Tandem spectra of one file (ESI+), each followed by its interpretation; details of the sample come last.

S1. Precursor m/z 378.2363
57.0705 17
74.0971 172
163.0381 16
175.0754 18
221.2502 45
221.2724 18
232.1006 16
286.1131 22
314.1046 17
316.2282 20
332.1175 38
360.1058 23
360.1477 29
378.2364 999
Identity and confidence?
Ion formula C18H33N3NaO4+; adduct and structure open. This ion alone may not settle the call. RT 188 s.

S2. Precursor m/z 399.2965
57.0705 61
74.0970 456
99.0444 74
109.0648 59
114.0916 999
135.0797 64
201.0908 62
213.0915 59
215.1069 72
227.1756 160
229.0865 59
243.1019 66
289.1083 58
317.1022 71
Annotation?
Likely formula C20H38N4O4 ([M+H]+, ion C20H39N4O4+). A better scan would help confirm this. (p = 0.81). RT 192 s.
Assigned peaks: 57.0705 C4H9+ | 74.0970 C4H12N+ | 99.0444 C5H7O2+ | 109.0648 C7H9O+ | 114.0916 C6H12NO+ | 201.0908 C13H13O2+ | 213.0915 C14H13O2+ | 215.1069 C14H15O2+ | 227.1756 C12H23N2O2+

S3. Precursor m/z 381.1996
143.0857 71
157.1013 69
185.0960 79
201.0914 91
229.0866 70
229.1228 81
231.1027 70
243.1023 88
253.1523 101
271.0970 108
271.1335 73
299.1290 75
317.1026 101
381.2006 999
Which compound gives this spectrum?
Likely formula C17H30N2O6 ([M+Na]+, ion C17H30N2NaO6+). This ion alone may not settle the call. (p = 0.93). RT 199 s.
Assigned peaks: 143.0857 C11H11+ | 157.1013 C12H13+ | 185.0960 C13H13O+ | 201.0914 C13H13O2+ | 229.0866 C14H13O3+ | 229.1228 C15H17O2+ | 231.1027 C14H15O3+ | 243.1023 C15H15O3+ | 253.1523 C11H22N2NaO3+ | 381.2006 C17H30N2NaO6+ precursor

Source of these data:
Source given for the study: environmental samples
MS platform: Q Exactive
Sample: method: LC-MS/MS positive mode, Q Exactive; material: seawater dissolved organic matter (PPL extract); setting: shipboard incubation experiment
Project: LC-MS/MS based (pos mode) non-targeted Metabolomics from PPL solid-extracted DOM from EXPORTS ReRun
Keywords: dom, EXPORTS, Marine Metabolomics
Repository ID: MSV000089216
